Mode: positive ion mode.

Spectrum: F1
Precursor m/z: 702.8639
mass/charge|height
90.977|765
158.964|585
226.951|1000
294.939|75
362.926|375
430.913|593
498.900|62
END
Likely salt cluster ion: C10H10O20Na11+. (p = 0.89). Collision energy 30.

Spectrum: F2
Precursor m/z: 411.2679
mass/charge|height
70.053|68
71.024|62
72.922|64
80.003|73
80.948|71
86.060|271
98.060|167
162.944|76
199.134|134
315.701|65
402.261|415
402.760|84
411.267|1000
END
By mass alone: 98.060 C5H8NO+, 86.060 C4H8NO+. Collision energy 30.

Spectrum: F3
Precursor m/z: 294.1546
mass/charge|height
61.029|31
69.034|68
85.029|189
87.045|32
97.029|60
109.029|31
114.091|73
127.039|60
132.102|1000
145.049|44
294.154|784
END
Precursor loses C6H10O5 to 132.102. By mass alone: 114.091 C6H12NO+, 85.029 C4H5O2+, 69.034 C4H5O+. Collision energy 30.

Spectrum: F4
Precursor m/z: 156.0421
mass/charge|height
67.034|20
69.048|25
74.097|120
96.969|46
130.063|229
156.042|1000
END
Precursor loses C3H9N to 96.969. Collision energy 30.

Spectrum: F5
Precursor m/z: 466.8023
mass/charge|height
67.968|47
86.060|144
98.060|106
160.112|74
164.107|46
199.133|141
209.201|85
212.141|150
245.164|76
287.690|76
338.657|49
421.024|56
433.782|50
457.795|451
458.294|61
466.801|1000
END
By mass alone: 98.060 C5H8NO+, 86.060 C4H8NO+. Collision energy 30.

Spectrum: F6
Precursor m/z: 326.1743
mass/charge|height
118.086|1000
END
Tentative formulas, best first: C20H24NO3+ 0.28. By mass alone: 118.086 C5H12NO2+. Collision energy 30.

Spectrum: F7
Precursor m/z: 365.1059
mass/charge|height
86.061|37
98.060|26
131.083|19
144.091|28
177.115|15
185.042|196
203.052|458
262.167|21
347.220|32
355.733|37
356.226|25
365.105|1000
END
By mass alone: 98.060 C5H8NO+, 86.061 C4H8NO+. Collision energy 30.

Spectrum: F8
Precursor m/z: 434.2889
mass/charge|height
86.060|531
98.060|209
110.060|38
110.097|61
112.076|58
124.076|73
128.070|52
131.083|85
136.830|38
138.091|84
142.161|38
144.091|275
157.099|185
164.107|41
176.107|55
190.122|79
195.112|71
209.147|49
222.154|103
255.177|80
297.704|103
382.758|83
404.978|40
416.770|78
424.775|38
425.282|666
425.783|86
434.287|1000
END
By mass alone: 112.076 C6H10NO+, 110.097 C7H12N+, 110.060 C6H8NO+, 98.060 C5H8NO+, 86.060 C4H8NO+. Collision energy 30.

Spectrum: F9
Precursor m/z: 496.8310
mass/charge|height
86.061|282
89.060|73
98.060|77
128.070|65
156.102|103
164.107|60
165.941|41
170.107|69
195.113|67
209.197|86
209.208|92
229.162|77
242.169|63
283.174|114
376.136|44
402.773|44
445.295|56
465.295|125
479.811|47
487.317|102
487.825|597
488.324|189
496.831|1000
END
By mass alone: 98.060 C5H8NO+, 89.060 C4H9O2+, 86.061 C4H8NO+. Collision energy 30.

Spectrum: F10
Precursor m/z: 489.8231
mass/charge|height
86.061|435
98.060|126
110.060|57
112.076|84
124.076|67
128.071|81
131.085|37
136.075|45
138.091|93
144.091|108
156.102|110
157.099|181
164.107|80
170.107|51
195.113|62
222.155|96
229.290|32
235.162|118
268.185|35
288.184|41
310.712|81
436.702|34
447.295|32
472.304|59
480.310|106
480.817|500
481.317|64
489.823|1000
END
By mass alone: 112.076 C6H10NO+, 110.060 C6H8NO+, 98.060 C5H8NO+, 86.061 C4H8NO+. Collision energy 30.

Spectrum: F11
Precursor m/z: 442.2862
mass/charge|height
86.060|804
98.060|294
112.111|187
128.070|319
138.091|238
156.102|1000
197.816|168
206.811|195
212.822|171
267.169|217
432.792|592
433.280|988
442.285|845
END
By mass alone: 98.060 C5H8NO+, 86.060 C4H8NO+. Collision energy 30.

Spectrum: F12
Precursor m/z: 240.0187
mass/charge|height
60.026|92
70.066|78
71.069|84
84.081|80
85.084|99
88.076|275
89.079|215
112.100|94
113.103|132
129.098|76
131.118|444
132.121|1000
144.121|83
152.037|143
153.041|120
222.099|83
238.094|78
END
By mass alone: 88.076 C4H10NO+, 84.081 C5H10N+, 70.066 C4H8N+. Collision energy 30.

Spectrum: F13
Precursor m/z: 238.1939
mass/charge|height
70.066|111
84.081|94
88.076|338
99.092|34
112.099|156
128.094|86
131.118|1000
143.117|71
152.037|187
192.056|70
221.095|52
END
No annotation. Collision energy 30.

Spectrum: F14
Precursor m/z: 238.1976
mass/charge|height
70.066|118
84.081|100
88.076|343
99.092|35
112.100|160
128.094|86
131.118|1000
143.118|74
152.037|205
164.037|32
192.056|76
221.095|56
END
Unknown. Collision energy 30.

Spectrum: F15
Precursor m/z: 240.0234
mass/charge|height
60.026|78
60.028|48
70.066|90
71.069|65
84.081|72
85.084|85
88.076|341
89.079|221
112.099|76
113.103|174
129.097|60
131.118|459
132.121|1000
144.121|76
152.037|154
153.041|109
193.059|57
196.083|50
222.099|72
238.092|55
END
No confident match or formula. Collision energy 30.

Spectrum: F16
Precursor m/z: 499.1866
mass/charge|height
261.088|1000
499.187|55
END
Best ion formula, uncertain: C16H36N4NaO8S2+. (p = 0.84). Collision energy 30.

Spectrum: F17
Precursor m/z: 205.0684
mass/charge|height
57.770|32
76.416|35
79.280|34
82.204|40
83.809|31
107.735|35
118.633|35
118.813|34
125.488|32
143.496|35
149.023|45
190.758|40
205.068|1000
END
The ion is C6H14NaO6+. Another ion of the same compound would help confirm this. Collision energy 30.

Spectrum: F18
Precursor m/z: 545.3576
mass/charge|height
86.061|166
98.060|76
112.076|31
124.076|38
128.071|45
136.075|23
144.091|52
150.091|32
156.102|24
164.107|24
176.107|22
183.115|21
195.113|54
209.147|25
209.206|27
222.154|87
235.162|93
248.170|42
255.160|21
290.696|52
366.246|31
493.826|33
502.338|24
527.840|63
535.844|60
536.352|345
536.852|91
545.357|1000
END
By mass alone: 156.102 C8H14NO2+, 128.071 C6H10NO2+, 124.076 C7H10NO+, 112.076 C6H10NO+, 98.060 C5H8NO+, 86.061 C4H8NO+. Collision energy 30.

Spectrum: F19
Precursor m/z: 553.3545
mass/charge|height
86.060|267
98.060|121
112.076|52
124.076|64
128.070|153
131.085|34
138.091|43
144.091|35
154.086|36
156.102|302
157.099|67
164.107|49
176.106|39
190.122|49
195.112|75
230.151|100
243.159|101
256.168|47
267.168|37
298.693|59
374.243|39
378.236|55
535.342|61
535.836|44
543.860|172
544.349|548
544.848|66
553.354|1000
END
By mass alone: 112.076 C6H10NO+, 98.060 C5H8NO+, 86.060 C4H8NO+. Collision energy 30.
